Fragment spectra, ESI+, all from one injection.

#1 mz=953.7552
265.2546 -> 1 <C18H33O+>
313.2587 -> 1
339.2885 -> 3
575.5034 -> 1
577.5168 -> 4
601.5187 -> 4
603.5298 -> 16 <C37H72NaO4+>
604.5328 -> 2
605.5580 -> 1
606.5601 -> 1
625.5170 -> 9
627.5371 -> 2
649.5168 -> 1
651.5305 -> 3 <C41H72NaO4+>
652.5323 -> 2
653.5458 -> 5 <C41H74NaO4+>
654.5497 -> 3
669.4877 -> 2 <C43H66NaO4+>
918.7873 -> 1
936.7979 -> 3
950.7184 -> 1
953.7552 -> 100 <precursor>
Assignment: Likely formula C61H102O6 ([M+Na]+, ion C61H102NaO6+). Class: Glycerolipids. (p = 0.87). Elutes at 622 s.

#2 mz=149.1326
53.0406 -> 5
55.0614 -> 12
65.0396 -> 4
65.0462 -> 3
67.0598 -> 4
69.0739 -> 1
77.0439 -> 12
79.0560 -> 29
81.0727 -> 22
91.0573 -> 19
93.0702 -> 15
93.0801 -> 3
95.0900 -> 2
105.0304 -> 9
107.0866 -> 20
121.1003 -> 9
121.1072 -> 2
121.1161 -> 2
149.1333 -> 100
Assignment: Ion formula C11H17+; adduct and structure open. Elutes at 655 s.

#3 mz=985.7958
59.0651 -> 5
88.0788 -> 1
195.0444 -> 1
327.2203 -> 1
599.5078 -> 2
603.5321 -> 2
621.4687 -> 2
897.8367 -> 3
899.7124 -> 2
900.7112 -> 66 <C58H94NO6+ (loss of C5H11N)>
925.6964 -> 5
925.7232 -> 43 <C61H97O6+ (loss of C2H8N2)>
927.7415 -> 29 <C61H99O6+ (loss of C2H6N2)>
982.5604 -> 3
982.5958 -> 1
982.7350 -> 1
985.7961 -> 100 <precursor>
Assignment: Ion formula probably C63H105N2O6+. Another ion of the same compound would help confirm this. (p = 0.67). Elutes at 599 s.

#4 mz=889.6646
339.2816 -> 1
573.4917 -> 2
574.4839 -> 3
575.4989 -> 14 <C39H68K+>
576.5059 -> 25 <C39H69K+•>
577.5200 -> 10 <C37H69O4+>
578.5183 -> 16 <C39H71K+•>
589.4682 -> 2
590.4804 -> 2
601.5206 -> 28 <C39H69O4+>
602.5193 -> 55 <C41H71K+•>
603.5303 -> 5 <C41H72K+>
604.5362 -> 12 <C41H73K+•>
616.4976 -> 2
823.6818 -> 1
854.6050 -> 1
871.7228 -> 1
872.7321 -> 9
872.7657 -> 2
877.7037 -> 2
877.7408 -> 2
889.6666 -> 100 <precursor>
Assignment: Ion formula probably C55H94KO6+. Elutes at 593 s.

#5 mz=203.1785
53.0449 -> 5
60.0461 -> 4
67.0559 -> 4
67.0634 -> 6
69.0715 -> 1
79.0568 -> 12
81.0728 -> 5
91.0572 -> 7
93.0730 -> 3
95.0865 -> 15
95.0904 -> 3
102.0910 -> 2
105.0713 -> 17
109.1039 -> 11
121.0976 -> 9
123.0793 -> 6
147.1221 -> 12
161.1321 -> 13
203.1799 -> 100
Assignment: Ion formula C15H23+; adduct and structure open. Elutes at 643 s.

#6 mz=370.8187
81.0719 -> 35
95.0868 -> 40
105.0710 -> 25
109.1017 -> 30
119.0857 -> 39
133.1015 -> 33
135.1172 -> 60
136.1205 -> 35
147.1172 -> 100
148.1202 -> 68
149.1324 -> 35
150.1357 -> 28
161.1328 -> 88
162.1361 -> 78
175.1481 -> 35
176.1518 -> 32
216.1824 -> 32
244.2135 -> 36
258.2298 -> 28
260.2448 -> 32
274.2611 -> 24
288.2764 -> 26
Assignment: Fragments with one fitting formula: 161.1328 C12H17+, 149.1324 C11H17+, 147.1172 C11H15+, 135.1172 C10H15+, 133.1015 C10H13+, 119.0857 C9H11+, 109.1017 C8H13+, 105.0710 C8H9+, 95.0868 C7H11+. Formula: undetermined. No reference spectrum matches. Elutes at 640 s.

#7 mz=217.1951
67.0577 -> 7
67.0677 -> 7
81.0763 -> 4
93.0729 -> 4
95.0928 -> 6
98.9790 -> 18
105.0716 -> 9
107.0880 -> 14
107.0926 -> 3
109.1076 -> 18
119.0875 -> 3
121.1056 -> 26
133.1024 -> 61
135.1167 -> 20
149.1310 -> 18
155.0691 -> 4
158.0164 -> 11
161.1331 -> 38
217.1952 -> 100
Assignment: Ion formula probably C16H25+. Elutes at 655 s.

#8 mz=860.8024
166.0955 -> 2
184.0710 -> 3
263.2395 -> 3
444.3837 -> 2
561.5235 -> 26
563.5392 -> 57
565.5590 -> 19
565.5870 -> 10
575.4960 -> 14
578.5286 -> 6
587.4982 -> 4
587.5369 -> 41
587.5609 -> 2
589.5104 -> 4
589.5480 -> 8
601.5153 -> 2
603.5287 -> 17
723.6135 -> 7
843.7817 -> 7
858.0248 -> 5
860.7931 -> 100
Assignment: Precursor loses NH3 to 843.7817. Formula: undetermined. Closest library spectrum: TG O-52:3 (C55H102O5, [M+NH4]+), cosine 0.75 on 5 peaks; too weak to name it. Elutes at 649 s.

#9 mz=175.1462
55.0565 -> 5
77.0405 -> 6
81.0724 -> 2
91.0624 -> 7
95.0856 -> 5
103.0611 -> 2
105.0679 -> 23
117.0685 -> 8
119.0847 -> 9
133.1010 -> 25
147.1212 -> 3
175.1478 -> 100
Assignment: Precursor loses C4H8 to 119.0847. Fragments with one fitting formula: 133.1010 C10H13+, 95.0856 C7H11+. Formula: undetermined. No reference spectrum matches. Elutes at 643 s.

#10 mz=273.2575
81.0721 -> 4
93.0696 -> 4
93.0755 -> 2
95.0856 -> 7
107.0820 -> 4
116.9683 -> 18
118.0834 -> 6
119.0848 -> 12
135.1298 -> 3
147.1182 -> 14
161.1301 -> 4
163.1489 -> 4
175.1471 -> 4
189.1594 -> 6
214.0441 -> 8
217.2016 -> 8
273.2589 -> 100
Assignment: Ion formula probably C20H33+. Elutes at 643 s.

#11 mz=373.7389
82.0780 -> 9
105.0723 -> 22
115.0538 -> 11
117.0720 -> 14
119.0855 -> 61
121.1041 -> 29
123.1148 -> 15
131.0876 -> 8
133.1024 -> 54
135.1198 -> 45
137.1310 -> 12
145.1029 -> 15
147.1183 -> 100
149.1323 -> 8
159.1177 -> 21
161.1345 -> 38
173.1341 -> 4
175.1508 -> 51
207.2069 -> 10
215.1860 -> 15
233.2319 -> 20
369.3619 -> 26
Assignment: Fragments with one fitting formula: 159.1177 C12H15+, 149.1323 C11H17+, 133.1024 C10H13+, 119.0855 C9H11+, 115.0538 C9H7+. Formula: undetermined. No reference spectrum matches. Elutes at 656 s.

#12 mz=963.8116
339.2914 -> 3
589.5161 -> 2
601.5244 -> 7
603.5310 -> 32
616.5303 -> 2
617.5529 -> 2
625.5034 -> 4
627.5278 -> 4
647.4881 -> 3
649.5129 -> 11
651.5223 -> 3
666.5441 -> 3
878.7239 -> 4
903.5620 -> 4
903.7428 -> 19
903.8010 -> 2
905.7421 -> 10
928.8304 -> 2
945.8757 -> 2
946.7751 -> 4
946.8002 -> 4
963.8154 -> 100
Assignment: Ion formula probably C62H108NO6+. The selected precursor is its M+1 isotope peak. (p = 0.65). Elutes at 620 s.

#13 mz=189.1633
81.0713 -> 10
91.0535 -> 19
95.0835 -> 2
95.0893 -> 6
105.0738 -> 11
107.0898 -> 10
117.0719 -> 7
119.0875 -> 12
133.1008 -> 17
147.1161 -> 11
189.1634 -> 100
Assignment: Ion formula probably C14H21+. May be an in-source fragment. Elutes at 655 s.

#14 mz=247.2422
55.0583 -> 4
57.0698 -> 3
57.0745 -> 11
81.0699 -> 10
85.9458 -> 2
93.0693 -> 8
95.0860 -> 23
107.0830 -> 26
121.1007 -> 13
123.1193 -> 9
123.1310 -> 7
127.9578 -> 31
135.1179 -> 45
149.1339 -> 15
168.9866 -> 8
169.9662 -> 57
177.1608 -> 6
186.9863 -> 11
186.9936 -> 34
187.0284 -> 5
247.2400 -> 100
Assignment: Fragments with one fitting formula: 135.1179 C10H15+, 121.1007 C9H13+, 95.0860 C7H11+, 81.0699 C6H9+, 57.0698 C4H9+. Formula: undetermined. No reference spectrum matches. Elutes at 643 s.

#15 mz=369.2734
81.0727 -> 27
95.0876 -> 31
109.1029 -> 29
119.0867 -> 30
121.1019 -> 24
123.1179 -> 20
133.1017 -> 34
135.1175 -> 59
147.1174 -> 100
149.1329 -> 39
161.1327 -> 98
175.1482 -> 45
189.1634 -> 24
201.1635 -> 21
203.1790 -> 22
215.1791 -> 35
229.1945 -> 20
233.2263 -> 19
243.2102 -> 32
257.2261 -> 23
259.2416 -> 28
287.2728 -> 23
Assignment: Fragments with one fitting formula: 161.1327 C12H17+, 149.1329 C11H17+, 147.1174 C11H15+, 135.1175 C10H15+, 133.1017 C10H13+, 123.1179 C9H15+, 121.1019 C9H13+, 119.0867 C9H11+. Tentative formulas, best first: C20H37N2O4+ (score 0.45, explains 77%). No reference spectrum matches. Elutes at 656 s.

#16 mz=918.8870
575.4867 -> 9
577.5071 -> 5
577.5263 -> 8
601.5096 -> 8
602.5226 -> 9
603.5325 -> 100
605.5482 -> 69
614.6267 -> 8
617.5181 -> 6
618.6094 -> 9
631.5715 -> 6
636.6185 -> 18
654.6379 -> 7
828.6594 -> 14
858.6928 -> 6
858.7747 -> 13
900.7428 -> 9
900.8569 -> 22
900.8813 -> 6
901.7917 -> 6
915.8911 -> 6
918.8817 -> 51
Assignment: Ion formula probably C59H116NO5+. Elutes at 622 s.

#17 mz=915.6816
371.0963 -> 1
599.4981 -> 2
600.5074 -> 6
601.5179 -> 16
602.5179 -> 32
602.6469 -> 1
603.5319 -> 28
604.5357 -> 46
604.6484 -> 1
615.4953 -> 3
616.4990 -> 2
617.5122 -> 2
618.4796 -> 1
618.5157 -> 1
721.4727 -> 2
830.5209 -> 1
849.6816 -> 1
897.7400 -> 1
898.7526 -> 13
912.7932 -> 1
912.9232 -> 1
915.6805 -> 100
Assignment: Reads as siloxane background ion. A better scan would help confirm this. (p = 0.93). Elutes at 596 s.

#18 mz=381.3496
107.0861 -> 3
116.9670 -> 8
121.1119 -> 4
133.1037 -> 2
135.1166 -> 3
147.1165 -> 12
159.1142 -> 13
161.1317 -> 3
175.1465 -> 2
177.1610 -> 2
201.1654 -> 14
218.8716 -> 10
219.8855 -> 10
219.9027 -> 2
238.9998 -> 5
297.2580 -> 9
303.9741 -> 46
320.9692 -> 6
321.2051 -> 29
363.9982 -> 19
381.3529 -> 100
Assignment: Fragments with one fitting formula: 147.1165 C11H15+, 135.1166 C10H15+, 107.0861 C8H11+. Formula: undetermined. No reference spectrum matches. Elutes at 653 s.

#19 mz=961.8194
59.0642 -> 23
259.2058 -> 12 <C18H27O+>
337.2752 -> 10 <C21H37O3+>
431.3146 -> 11 <C27H43O4+>
457.3440 -> 8 <C33H45O+>
595.4709 -> 12 <C39H63O4+>
597.4842 -> 100 <C39H65O4+>
599.5048 -> 100 <C39H67O4+>
601.5124 -> 21
601.7166 -> 7
857.7064 -> 15
859.7095 -> 9
875.6558 -> 25
876.7064 -> 9
877.6991 -> 13
894.7269 -> 11
901.6600 -> 11
901.6949 -> 7
901.7769 -> 24
926.7918 -> 26
944.8040 -> 37
958.6965 -> 14
Assignment: Ion formula probably C63H109O6+. Elutes at 592 s.

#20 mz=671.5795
121.1009 -> 9 <C9H13+>
133.1003 -> 14 <C10H13+>
215.1829 -> 23
355.0815 -> 8
369.3494 -> 100 <C27H45+>
589.4811 -> 29
Assignment: Probably CE 20:5, C47H74O2, as [M+H]+. (p = 0.73). Elutes at 618 s.

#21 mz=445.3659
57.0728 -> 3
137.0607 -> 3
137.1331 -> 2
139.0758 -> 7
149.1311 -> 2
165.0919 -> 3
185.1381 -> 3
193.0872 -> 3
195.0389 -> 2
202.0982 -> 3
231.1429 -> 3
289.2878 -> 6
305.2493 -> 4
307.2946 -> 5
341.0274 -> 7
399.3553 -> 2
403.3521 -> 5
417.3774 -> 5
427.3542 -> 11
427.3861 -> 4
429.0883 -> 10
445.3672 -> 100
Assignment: Ion formula probably C29H49O3+. Elutes at 607 s.

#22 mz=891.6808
575.5063 -> 1 <C37H67O4+>
576.5045 -> 3 <C39H69K+•>
577.5150 -> 1 <C39H70K+>
578.5163 -> 2 <C39H71K+•>
591.5027 -> 1
594.4451 -> 1
596.4864 -> 1
603.5312 -> 5
604.5367 -> 12 <C41H73K+•>
608.5928 -> 1
610.5884 -> 1
611.5957 -> 1 <C39H79O4+>
743.4514 -> 1
873.7363 -> 2
873.8347 -> 1
874.7584 -> 1
876.7122 -> 15
876.7972 -> 1
888.8196 -> 1
888.8572 -> 1
888.8974 -> 1
891.6802 -> 100 <precursor>
Assignment: Ion formula C55H96KO6+; adduct and structure open. Class: Glycerolipids. Another ion of the same compound would help confirm this. (p = 0.94). Elutes at 604 s.

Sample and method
Organism listed for the study: Homo sapiens/Rattus norvegicus
Method: QTOF positive mode
Project: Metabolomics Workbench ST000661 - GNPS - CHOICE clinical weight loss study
